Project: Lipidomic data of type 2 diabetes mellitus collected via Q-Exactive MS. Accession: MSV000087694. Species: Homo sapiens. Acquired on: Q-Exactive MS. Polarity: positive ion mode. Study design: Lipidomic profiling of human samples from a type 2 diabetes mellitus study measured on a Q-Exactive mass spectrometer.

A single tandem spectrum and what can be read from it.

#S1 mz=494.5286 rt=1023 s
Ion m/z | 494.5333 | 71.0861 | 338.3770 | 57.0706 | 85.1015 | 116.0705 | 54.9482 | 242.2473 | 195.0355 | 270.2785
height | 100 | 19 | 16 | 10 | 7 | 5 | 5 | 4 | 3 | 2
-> By mass alone: 116.0705 C5H10NO2+, 85.1015 C6H13+, 71.0861 C5H11+.
